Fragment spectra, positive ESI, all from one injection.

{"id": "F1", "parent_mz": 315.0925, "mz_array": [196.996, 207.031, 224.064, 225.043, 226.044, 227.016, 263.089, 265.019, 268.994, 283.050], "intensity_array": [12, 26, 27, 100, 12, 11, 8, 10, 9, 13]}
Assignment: Reads as siloxane background ion. Confidence 0.95. tR 343 s.

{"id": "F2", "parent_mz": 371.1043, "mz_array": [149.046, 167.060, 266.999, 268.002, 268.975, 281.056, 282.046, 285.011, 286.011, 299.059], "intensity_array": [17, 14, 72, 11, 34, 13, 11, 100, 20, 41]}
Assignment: Reads as siloxane background ion. Confidence 0.95. tR 465 s.

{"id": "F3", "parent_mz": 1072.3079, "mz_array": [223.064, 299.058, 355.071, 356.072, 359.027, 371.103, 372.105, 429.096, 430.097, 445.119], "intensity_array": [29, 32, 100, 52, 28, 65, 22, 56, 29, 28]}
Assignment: Reads as siloxane background ion. Confidence 0.95. tR 560 s.

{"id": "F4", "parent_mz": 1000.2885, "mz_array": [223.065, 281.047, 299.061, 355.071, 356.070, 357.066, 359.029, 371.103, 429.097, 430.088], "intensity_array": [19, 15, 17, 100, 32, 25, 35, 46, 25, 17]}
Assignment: Reads as siloxane background ion. Confidence 0.95. tR 632 s.

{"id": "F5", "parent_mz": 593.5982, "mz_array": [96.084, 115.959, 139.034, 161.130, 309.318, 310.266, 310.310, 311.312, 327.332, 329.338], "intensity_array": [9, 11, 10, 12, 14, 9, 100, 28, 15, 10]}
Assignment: Ion C38H77N2O2+, likely [M+H]+ of C38H76N2O2; structure open. Class: Fatty Acyls. Confidence 0.75. tR 614 s.
Candidates for C38H76N2O2 [M+H]+, with the chance of each: CCCCCCCCCCCCCCCCCC(=O)NCCNC(=O)CCCCCCCCCCCCCCCCC: 0.38; CC(C)CCCCCCCCCCCCCCC(=O)NCCNC(=O)CCCCCCCCCCCCCCC(C)C: 0.14; none of these: 0.48
Annotated peaks: m/z 310.310 C20H40NO+

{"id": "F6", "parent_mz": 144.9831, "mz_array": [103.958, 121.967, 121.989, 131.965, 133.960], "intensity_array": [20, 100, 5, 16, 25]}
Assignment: Tentative composition C5H2N2NaS+. This spectrum alone may not be enough to confirm it. Some main peaks are unassigned, so the spectrum may be mixed. tR 735 s.

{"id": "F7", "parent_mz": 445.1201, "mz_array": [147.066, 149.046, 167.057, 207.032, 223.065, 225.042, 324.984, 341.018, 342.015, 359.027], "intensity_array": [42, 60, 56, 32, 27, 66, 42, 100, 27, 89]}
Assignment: Reads as siloxane background ion. Confidence 0.95. tR 549 s.

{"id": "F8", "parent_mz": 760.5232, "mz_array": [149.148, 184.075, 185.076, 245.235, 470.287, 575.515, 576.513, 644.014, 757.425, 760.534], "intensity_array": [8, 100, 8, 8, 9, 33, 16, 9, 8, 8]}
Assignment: Tentatively the lipid PC 36:6 (C44H76NO8P, [M+H-H2O]+). Confidence 0.58. tR 457 s.
Annotated peaks: m/z 184.075 C12H10NO+; m/z 760.534 C44H75NO7P+ precursor

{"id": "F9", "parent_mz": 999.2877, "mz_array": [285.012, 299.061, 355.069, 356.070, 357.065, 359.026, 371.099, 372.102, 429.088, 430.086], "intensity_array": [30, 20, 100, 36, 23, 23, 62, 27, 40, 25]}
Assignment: Reads as siloxane background ion. Confidence 0.95. tR 631 s.

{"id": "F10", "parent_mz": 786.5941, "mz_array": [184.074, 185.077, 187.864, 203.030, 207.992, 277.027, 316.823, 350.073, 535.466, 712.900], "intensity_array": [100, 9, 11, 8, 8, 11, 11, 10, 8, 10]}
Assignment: Tentative composition C44H85NO8P+. Confidence 0.55. tR 419 s.
Annotated peaks: m/z 203.030 C4H12O7P+

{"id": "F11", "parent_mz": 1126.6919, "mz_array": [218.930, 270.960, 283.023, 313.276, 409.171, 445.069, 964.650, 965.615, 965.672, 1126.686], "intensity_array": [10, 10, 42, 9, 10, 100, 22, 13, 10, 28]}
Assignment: Tentative composition C54H106NNaO19P+. Another ion of the same compound would help confirm this. tR 738 s.

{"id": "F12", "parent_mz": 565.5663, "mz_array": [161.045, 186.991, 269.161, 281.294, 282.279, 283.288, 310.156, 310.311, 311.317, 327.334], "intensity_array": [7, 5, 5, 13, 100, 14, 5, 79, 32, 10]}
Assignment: Tentatively N-[2-(hexadecanoylamino)ethyl]octadecanamide, CCCCCCCCCCCCCCCCCC(=O)NCCNC(=O)CCCCCCCCCCCCCCC or a related isomer (C36H72N2O2, [M+H]+). Class: Fatty Acyls. Confidence 0.52. tR 596 s.
Candidates for C36H72N2O2 [M+H]+, with the chance of each: N-[2-(hexadecanoylamino)ethyl]octadecanamide, CCCCCCCCCCCCCCCCCC(=O)NCCNC(=O)CCCCCCCCCCCCCCC: 0.44; none of these: 0.56
Annotated peaks: m/z 281.294 C18H37N2+; m/z 282.279 C18H36NO+; m/z 310.311 C20H40NO+; m/z 327.334 C20H43N2O+

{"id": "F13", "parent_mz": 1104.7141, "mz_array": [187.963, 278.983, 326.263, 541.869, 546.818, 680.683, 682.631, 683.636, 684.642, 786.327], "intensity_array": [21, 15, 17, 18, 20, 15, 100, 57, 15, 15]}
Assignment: Tentative composition C54H107NO19P+. Confidence 0.60. tR 398 s.
Candidates for C54H106NO19P [M+H]+, with the chance of each: MIPC-D (C24), CCCCCCCCCCCCCCCCCCCCCC(O)C(O)C(=O)NC(COP(=O)(O)OC1C(O)C(O)C(O)C(O)C1OC1OC(CO)C(O)C(O)C1O)C(O)C(O)CCCCCCCCCCCCCC: 0.29; none of these: 0.71
Annotated peaks: m/z 682.631 C42H84NO5+

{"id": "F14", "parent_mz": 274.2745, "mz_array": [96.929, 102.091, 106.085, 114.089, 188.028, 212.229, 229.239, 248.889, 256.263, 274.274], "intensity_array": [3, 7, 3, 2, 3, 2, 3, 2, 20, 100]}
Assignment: Ion C16H36NO2+, likely [M+H]+ of C16H35NO2; structure open. This scan alone may not settle the call. Confidence 0.78. tR 295 s.
Annotated peaks: m/z 102.091 C5H12NO+; m/z 106.085 C4H12NO2+; m/z 256.263 C16H34NO+ (H2O lost); m/z 274.274 C16H36NO2+ precursor

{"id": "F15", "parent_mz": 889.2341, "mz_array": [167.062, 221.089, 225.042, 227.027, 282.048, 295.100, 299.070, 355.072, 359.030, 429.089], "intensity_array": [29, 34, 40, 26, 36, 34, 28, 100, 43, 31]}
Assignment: Reads as siloxane background ion. This scan alone may not settle the call. Confidence 0.93. tR 600 s.

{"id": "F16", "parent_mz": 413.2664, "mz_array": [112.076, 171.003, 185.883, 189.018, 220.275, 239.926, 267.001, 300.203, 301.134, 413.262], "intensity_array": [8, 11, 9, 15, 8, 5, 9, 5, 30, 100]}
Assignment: Tentatively Dioctyl Phthalate, CCCCCCCCOC(=O)c1ccccc1C(=O)OCCCCCCCC or a related isomer (C24H38O4, [M+Na]+). tR 508 s.

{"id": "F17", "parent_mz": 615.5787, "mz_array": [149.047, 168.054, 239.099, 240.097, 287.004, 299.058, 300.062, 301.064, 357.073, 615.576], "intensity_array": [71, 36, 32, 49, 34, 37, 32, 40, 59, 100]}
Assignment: Tentative composition C38H76N2NaO2+. Another ion of the same compound would help confirm this. tR 614 s.

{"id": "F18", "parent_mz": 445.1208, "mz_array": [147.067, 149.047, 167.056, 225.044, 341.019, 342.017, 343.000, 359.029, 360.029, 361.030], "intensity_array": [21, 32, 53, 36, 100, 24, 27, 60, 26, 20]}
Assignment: Reads as siloxane background ion. This scan alone may not settle the call. Confidence 0.93. tR 521 s.

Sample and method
Acquired on: maXis
Study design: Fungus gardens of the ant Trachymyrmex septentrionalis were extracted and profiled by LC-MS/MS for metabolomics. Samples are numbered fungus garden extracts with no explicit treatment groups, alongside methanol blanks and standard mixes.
Run type: blank
Method: C18 UHPLC, maXis Q-TOF ESI
Study: 20180213 NSF FGA metadata MassIVE
